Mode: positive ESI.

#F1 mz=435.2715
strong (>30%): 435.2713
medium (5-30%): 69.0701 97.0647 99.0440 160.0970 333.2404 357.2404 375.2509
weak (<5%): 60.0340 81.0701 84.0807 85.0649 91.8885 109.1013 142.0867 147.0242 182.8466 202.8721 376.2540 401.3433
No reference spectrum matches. Formula: undetermined. Precursor loses C2H4O2 to 375.2509. Small ions: 160.0970 C7H14NO3+, 142.0867 C7H12NO2+, 109.1013 C8H13+, 99.0440 C5H7O2+, 97.0647 C6H9O+, 85.0649 C5H9O+, 84.0807 C5H10N+, 81.0701 C6H9+, 69.0701 C5H9+. Commonly read as 84.0807 (lysine or pipecolate immonium), though other structures fit. Retention time: 293 s.

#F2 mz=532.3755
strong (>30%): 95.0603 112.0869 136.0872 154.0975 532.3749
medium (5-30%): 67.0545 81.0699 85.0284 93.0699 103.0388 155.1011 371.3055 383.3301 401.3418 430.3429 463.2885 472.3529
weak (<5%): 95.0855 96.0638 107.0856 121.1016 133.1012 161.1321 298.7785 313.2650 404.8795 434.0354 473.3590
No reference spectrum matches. Formula: undetermined. Small ions: 154.0975 C7H12N3O+, 136.0872 C7H10N3+, 121.1016 C9H13+, 112.0869 C5H10N3+, 103.0388 C4H7O3+, 95.0603 C5H7N2+, 93.0699 C7H9+, 85.0284 C4H5O2+, 81.0699 C6H9+, 67.0545 C5H7+. Retention time: 276 s.

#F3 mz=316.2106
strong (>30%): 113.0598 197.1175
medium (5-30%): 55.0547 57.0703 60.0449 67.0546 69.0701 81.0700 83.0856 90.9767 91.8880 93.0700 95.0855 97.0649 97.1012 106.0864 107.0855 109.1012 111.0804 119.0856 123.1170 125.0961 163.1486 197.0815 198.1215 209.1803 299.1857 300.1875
Likely formula C16H26O5 ([M+NH4]+, ion C16H30NO5+). Retention time: 276 s.
Peaks:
  55.0547: C4H7+
  57.0703: C4H9+
  67.0546: C5H7+
  69.0701: C5H9+
  81.0700: C6H9+
  83.0856: C6H11+
  93.0700: C7H9+
  95.0855: C7H11+
  97.0649: C6H9O+
  97.1012: C7H13+
  107.0855: C8H11+
  109.1012: C8H13+
  111.0804: C7H11O+
  113.0598: C6H9O2+
  119.0856: C9H11+ (loss of C7H19NO5)
  123.1170: C9H15+ (loss of C7H15NO5)
  125.0961: C8H13O+ (loss of C8H17NO4)
  163.1486: C12H19+ (loss of C4H11NO5)
  197.1175: C11H17O3+ (loss of C5H13NO2)
  299.1857: C16H27O5+ (loss of NH3)

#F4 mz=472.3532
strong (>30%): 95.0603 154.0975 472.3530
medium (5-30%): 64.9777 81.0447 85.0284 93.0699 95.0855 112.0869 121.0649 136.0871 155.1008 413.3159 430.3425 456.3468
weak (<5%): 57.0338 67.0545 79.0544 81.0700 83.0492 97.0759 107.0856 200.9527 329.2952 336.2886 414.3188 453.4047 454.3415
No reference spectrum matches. Tentative formulas, best first: C28H46N3O3+ (84% of fragment height). If right, neutral C28H45N3O3, [M+H]+. Under C28H46N3O3+: main product ions: 454.3415 C28H44N3O2+, 430.3425 C26H44N3O2+, 413.3159 C26H41N2O2+, 336.2886 C21H38NO2+, 329.2952 C22H37N2+, 154.0975 C7H12N3O+, 136.0871 C7H10N3+, 121.0649 C8H9O+, 112.0869 C5H10N3+, 107.0856 C8H11+, 97.0759 C5H9N2+, 95.0855 C7H11+, 95.0603 C5H7N2+, 93.0699 C7H9+, 85.0284 C4H5O2+, 83.0492 C5H7O+, 81.0700 C6H9+, 81.0447 C4H5N2+, 67.0545 C5H7+, 57.0338 C3H5O+. Retention time: 273 s.

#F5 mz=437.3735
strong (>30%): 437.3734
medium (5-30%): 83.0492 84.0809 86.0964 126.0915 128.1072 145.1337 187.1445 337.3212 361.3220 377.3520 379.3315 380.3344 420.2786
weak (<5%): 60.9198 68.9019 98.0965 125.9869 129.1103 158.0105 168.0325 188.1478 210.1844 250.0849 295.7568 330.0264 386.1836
Best ion formula, uncertain: C26H49N2O3+. Retention time: 265 s.
Peaks:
  83.0492: C5H7O+
  84.0809: C5H10N+
  86.0964: C5H12N+
  98.0965: C6H12N+
  126.0915: C7H12NO+
  128.1072: C7H14NO+
  145.1337: C7H17N2O+
  187.1445: C9H19N2O2+
  210.1844: C13H24NO+
  337.3212: C21H41N2O+ (loss of C5H8O2)
  361.3220: C23H41N2O+ (loss of C3H8O2)
  377.3520: C24H45N2O+ (loss of C2H4O2)
  379.3315: C23H43N2O2+ (loss of C3H6O)
  437.3734: C26H49N2O3+ precursor

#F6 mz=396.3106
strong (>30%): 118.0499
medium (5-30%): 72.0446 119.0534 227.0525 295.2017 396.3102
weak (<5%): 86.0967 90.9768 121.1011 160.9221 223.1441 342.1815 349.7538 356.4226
Best ion formula, uncertain: C23H42NO4+. This ion alone may not settle the call. Retention time: 309 s.
Peaks:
  72.0446: C3H6NO+
  118.0499: C4H8NO3+
  396.3102: C23H42NO4+ precursor

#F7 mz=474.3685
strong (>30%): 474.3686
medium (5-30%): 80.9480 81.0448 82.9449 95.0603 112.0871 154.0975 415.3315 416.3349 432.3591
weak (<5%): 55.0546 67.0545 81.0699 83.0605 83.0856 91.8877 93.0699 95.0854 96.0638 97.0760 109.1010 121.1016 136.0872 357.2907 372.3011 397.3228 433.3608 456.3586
Best ion formula, uncertain: C28H48N3O3+. Retention time: 300 s.
Peaks:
  55.0546: C4H7+
  67.0545: C5H7+
  81.0448: C4H5N2+
  81.0699: C6H9+
  83.0605: C4H7N2+
  83.0856: C6H11+
  93.0699: C7H9+
  95.0603: C5H7N2+
  95.0854: C7H11+
  97.0760: C5H9N2+
  109.1010: C8H13+
  112.0871: C5H10N3+
  121.1016: C9H13+
  136.0872: C7H10N3+
  154.0975: C7H12N3O+
  357.2907: C23H37N2O+ (loss of C5H11NO2)
  372.3011: C23H38N3O+ (loss of C5H10O2)
  397.3228: C26H41N2O+ (loss of C2H7NO2)
  415.3315: C26H43N2O2+ (loss of C2H5NO)
  432.3591: C26H46N3O2+ (loss of C2H2O)
  456.3586: C28H46N3O2+ (loss of H2O)
  474.3686: C28H48N3O3+ precursor

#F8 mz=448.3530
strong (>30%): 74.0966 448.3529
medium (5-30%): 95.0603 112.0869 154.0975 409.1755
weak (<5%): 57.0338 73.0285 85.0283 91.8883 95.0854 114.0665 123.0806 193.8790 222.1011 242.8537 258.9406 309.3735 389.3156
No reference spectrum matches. Tentative formulas, best first: C26H46N3O3+ (63% of fragment height). Small ions: 154.0975 C7H12N3O+, 112.0869 C5H10N3+, 95.0603 C5H7N2+, 74.0966 C4H12N+. Retention time: 281 s.

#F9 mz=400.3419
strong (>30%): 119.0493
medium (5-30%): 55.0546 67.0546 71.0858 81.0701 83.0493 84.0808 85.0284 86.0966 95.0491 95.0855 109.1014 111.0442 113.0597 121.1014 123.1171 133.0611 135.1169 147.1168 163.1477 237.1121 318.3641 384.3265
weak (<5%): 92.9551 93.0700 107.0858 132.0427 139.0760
Best ion formula, uncertain: C23H46NO4+. Retention time: 300 s.
Peaks:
  55.0546: C4H7+
  67.0546: C5H7+
  71.0858: C5H11+
  81.0701: C6H9+
  83.0493: C5H7O+
  84.0808: C5H10N+
  85.0284: C4H5O2+
  86.0966: C5H12N+
  93.0700: C7H9+
  95.0491: C6H7O+
  95.0855: C7H11+
  107.0858: C8H11+
  109.1014: C8H13+
  111.0442: C6H7O2+
  113.0597: C6H9O2+
  119.0493: C8H7O+
  121.1014: C9H13+
  123.1171: C9H15+
  135.1169: C10H15+
  139.0760: C8H11O2+
  147.1168: C11H15+
  163.1477: C12H19+

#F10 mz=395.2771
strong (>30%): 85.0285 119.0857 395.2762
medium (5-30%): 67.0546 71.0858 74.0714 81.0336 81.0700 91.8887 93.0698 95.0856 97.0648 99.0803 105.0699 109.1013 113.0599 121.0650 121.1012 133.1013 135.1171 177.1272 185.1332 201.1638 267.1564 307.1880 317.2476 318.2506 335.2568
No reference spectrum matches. Formula: undetermined. Precursor loses C2H4O2 to 335.2568. Small ions: 135.1171 C10H15+, 133.1013 C10H13+, 121.1012 C9H13+, 121.0650 C8H9O+, 119.0857 C9H11+, 113.0599 C6H9O2+, 109.1013 C8H13+, 105.0699 C8H9+, 99.0803 C6H11O+, 97.0648 C6H9O+, 95.0856 C7H11+, 93.0698 C7H9+, 85.0285 C4H5O2+, 81.0700 C6H9+, 81.0336 C5H5O+, 74.0714 C2H8N3+, 71.0858 C5H11+, 67.0546 C5H7+. Retention time: 299 s.

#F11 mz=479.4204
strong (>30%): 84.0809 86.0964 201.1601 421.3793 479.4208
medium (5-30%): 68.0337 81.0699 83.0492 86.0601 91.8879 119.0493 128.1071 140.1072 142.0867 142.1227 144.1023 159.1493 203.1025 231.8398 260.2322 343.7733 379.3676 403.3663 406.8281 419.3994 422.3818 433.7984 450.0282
Best ion formula, uncertain: C29H55N2O3+. Retention time: 295 s.
Peaks:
  81.0699: C6H9+
  83.0492: C5H7O+
  84.0809: C5H10N+
  86.0601: C4H8NO+
  86.0964: C5H12N+
  119.0493: C8H7O+
  128.1071: C7H14NO+
  140.1072: C8H14NO+
  142.0867: C7H12NO2+
  142.1227: C8H16NO+
  144.1023: C7H14NO2+
  159.1493: C8H19N2O+
  201.1601: C10H21N2O2+
  379.3676: C24H47N2O+ (loss of C5H8O2)
  419.3994: C27H51N2O+ (loss of C2H4O2)
  421.3793: C26H49N2O2+ (loss of C3H6O)
  479.4208: C29H55N2O3+ precursor

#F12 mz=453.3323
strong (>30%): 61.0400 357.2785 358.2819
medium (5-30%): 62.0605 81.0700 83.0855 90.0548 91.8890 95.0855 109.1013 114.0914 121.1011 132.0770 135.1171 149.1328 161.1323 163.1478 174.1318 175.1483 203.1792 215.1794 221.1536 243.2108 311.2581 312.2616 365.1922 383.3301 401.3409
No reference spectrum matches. Tentative formulas, best first: C25H45N2O5+ (76% of fragment height). Small ions: 163.1478 C12H19+, 161.1323 C12H17+, 149.1328 C11H17+, 135.1171 C10H15+, 121.1011 C9H13+, 114.0914 C6H12NO+, 109.1013 C8H13+, 95.0855 C7H11+, 90.0548 C3H8NO2+, 83.0855 C6H11+, 81.0700 C6H9+, 62.0605 C2H8NO+. Retention time: 298 s.

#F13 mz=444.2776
strong (>30%): 168.0325
medium (5-30%): 83.0492 126.0221 444.2776
weak (<5%): 67.0547 81.0699 95.0857 109.1014 166.0536 169.0359 344.2260 386.2365
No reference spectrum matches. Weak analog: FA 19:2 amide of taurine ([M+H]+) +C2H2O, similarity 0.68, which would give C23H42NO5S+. Tentative formulas, best first: C23H42NO5S+ (92% of fragment height). Under C23H42NO5S+: fragment formulas: 344.2260 C18H34NO3S+, 168.0325 C4H10NO4S+, 126.0221 C2H8NO3S+, 83.0492 C5H7O+, 81.0699 C6H9+. Retention time: 286 s.

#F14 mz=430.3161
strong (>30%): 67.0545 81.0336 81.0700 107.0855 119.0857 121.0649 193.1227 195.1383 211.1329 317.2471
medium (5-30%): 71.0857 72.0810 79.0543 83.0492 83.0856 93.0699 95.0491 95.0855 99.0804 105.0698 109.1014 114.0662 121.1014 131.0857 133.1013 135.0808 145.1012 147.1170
Best ion formula, uncertain: C23H44NO6+. Retention time: 295 s.
Peaks:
  67.0545: C5H7+
  71.0857: C5H11+
  79.0543: C6H7+
  81.0336: C5H5O+
  81.0700: C6H9+
  83.0492: C5H7O+
  83.0856: C6H11+
  93.0699: C7H9+
  95.0491: C6H7O+
  95.0855: C7H11+
  99.0804: C6H11O+
  105.0698: C8H9+
  107.0855: C8H11+
  109.1014: C8H13+
  119.0857: C9H11+
  121.0649: C8H9O+
  121.1014: C9H13+
  131.0857: C10H11+
  133.1013: C10H13+
  135.0808: C9H11O+
  145.1012: C11H13+
  147.1170: C11H15+
  193.1227: C12H17O2+
  195.1383: C12H19O2+
  211.1329: C12H19O3+
  317.2471: C21H33O2+ (loss of C2H11NO4)

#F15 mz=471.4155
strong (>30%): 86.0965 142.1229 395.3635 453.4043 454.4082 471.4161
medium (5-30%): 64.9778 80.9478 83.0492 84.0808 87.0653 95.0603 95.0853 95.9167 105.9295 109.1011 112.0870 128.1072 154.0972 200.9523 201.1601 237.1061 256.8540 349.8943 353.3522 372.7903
Best ion formula, uncertain: C27H55N2O4+. Retention time: 270 s.
Peaks:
  83.0492: C5H7O+
  84.0808: C5H10N+
  86.0965: C5H12N+
  95.0603: C5H7N2+
  95.0853: C7H11+
  109.1011: C8H13+
  128.1072: C7H14NO+
  142.1229: C8H16NO+
  201.1601: C10H21N2O2+
  353.3522: C22H45N2O+ (loss of C5H10O3)
  395.3635: C24H47N2O2+ (loss of C3H8O2)
  453.4043: C27H53N2O3+ (loss of H2O)
  471.4161: C27H55N2O4+ precursor

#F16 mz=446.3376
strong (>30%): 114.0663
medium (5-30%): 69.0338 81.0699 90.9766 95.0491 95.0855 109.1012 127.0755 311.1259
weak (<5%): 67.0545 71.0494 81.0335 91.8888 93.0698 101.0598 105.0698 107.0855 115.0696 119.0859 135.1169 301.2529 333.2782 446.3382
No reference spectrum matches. Tentative formulas, best first: C26H44N3O3+ (84% of fragment height). If right, neutral C26H43N3O3, [M+H]+. Under C26H44N3O3+: peaks explained: 333.2782 C22H37O2+, 127.0755 C7H11O2+, 114.0663 C4H8N3O+, 109.1012 C8H13+, 105.0698 C8H9+, 101.0598 C5H9O2+, 95.0855 C7H11+, 95.0491 C6H7O+, 93.0698 C7H9+, 81.0699 C6H9+, 69.0338 C4H5O+, 67.0545 C5H7+. Retention time: 313 s.

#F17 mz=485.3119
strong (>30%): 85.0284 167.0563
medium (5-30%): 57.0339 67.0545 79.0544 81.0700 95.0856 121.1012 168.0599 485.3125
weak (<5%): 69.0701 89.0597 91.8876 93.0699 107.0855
Likely siloxane background ion. Retention time: 313 s.

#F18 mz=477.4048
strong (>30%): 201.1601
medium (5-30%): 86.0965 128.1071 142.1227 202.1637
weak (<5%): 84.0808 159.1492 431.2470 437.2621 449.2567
Likely formula C29H52N2O3 ([M+H]+, ion C29H53N2O3+). Retention time: 300 s.
Peaks:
  86.0965: C5H12N+
  128.1071: C7H14NO+
  142.1227: C8H16NO+
  201.1601: C10H21N2O2+

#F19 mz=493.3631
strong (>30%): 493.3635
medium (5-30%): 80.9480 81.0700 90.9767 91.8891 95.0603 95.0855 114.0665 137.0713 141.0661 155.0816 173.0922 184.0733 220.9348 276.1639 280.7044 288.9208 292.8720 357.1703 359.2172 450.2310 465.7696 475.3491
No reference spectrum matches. Formula: undetermined. Small ions: 173.0922 C7H13N2O3+, 155.0816 C7H11N2O2+, 141.0661 C6H9N2O2+, 137.0713 C7H9N2O+, 114.0665 C4H8N3O+, 95.0855 C7H11+, 95.0603 C5H7N2+, 81.0700 C6H9+. Retention time: 291 s.

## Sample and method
Species: Homo sapiens
Mass spectrometer: Q Exactive
Method: positive mode, Q Exactive
Material: stool
Clinical group: schizophrenia
Data set: Schizophrenia and aging study
Repository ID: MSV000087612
